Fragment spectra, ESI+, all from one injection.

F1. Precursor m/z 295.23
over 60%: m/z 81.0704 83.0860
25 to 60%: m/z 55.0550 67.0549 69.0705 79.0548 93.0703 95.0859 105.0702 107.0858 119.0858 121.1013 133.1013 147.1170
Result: Fragments with one fitting formula: 95.0859 C7H11+, 93.0703 C7H9+, 83.0860 C6H11+, 81.0704 C6H9+, 79.0548 C6H7+, 69.0705 C5H9+, 67.0549 C5H7+, 55.0550 C4H7+. tR 281 s.

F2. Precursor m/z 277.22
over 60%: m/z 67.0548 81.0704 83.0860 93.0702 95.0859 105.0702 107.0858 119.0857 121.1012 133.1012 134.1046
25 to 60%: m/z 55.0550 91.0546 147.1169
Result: Fragments with one fitting formula: 67.0548 C5H7+, 55.0550 C4H7+. tR 281 s.

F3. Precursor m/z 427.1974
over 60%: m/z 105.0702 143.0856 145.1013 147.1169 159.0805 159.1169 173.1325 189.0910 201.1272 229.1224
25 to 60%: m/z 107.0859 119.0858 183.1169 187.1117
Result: Fragments with one fitting formula: 173.1325 C13H17+, 143.0856 C11H11+, 119.0858 C9H11+, 107.0859 C8H11+, 105.0702 C8H9+. tR 282 s.

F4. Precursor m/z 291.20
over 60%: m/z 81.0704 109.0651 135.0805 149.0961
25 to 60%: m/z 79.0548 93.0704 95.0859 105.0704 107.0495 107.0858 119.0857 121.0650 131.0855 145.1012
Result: Fragments with one fitting formula: 81.0704 C6H9+, 79.0548 C6H7+. tR 282 s.

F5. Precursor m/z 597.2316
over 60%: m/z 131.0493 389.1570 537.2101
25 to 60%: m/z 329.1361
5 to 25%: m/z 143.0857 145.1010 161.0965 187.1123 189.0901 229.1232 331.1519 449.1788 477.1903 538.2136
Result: Fragments with one fitting formula: 143.0857 C11H11+. tR 282 s.

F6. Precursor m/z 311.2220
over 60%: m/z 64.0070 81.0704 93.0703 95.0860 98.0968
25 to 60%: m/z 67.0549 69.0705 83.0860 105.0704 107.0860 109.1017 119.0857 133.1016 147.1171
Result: Fragments with one fitting formula: 119.0857 C9H11+, 109.1017 C8H13+, 107.0860 C8H11+, 105.0704 C8H9+, 98.0968 C6H12N+, 95.0860 C7H11+, 93.0703 C7H9+, 83.0860 C6H11+, 81.0704 C6H9+, 69.0705 C5H9+, 67.0549 C5H7+. tR 283 s.

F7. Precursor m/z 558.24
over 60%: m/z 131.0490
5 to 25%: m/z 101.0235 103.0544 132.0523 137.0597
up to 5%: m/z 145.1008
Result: Fragments with one fitting formula: 103.0544 C8H7+, 101.0235 C4H5O3+. tR 283 s.

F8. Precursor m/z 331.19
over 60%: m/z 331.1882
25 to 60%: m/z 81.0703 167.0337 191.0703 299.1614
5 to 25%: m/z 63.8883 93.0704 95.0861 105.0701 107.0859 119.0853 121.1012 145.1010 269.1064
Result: Fragments with one fitting formula: 119.0853 C9H11+, 107.0859 C8H11+, 105.0701 C8H9+, 95.0861 C7H11+, 93.0704 C7H9+, 81.0703 C6H9+. tR 285 s.

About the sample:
Sample origin: Euphorbiaceae
Acquired on: Q-Exactive Plus
Preparation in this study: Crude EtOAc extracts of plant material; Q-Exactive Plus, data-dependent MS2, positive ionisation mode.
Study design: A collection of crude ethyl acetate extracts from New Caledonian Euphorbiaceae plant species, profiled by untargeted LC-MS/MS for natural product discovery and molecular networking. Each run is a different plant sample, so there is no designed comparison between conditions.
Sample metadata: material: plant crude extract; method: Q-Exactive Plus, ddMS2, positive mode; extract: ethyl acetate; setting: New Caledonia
Dataset: New Caledonian Euphorbiaceae part1
MassIVE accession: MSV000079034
